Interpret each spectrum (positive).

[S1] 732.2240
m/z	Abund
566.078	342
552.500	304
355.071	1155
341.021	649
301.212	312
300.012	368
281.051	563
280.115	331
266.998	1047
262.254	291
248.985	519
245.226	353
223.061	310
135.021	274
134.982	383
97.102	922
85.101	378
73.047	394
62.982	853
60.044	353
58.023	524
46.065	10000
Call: Fragments with one fitting formula: 97.102 C7H13+, 46.065 C2H8N+. Observed at 5.6 min.

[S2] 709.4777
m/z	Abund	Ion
665.402	6558
597.475	1158
575.504	1385	C37H67O4+
385.160	900
341.172	10000
325.234	4409	C17H34NaO4+
297.183	2081
241.198	910
189.161	1132
135.117	853	C10H15+
134.981	8184	CH5NaO4P+
123.115	902
121.101	1105	C9H13+
108.089	743
95.086	2573	C7H11+
85.100	1267	C6H13+
83.086	1133	C6H11+
81.068	948
71.049	813	C4H7O+
67.053	2737	C5H7+
57.070	834	C4H9+
55.054	729	C4H7+
Call: Likely CCCCCC=CCC=CCCCCCCCC(=O)OC(COC(=O)CCCCCCCCCCCCCCC)COP(=O)(O)OC or a close isomer (C38H71O8P, [M+Na]+). Likely class: Glycerophospholipids. This scan alone may not settle the call. Observed at 5.9 min.
Ranked candidates for C38H71O8P [M+Na]+: CCCCCC=CCC=CCCCCCCCC(=O)OC(COC(=O)CCCCCCCCCCCCCCC)COP(=O)(O)OC (0.23) | CCCC=CCC=CCCCCCCCC(=O)OC(COC(=O)CCCCCCCCCCCCCCCCC)COP(=O)(O)OC (0.10) | CCCCCCC=CCC=CCCCCCCCC(=O)OC(COC(=O)CCCCCCCCCCCCCC)COP(=O)(O)OC (0.06) | CCCCCC=CCC=CCCCCCCCCCC(=O)OC(COC(=O)CCCCCCCCCCCCC)COP(=O)(O)OC (0.05) | CCCCCCC=CCC=CCCCCCCCCCC(=O)OC(COC(=O)CCCCCCCCCCCC)COP(=O)(O)OC (0.04) | other (0.52)

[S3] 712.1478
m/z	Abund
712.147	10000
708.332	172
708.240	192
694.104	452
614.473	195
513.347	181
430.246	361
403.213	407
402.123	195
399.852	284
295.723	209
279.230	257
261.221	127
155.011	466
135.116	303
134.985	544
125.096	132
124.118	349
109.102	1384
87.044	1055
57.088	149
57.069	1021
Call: Fragments with one fitting formula: 135.116 C10H15+, 109.102 C8H13+, 87.044 C4H7O2+, 57.069 C4H9+. Observed at 5.6 min.

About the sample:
Source: Thapsia garganica
Preparation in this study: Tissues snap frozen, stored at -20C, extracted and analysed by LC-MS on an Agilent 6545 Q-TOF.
Study: Thapsia Chemical Defense
Repository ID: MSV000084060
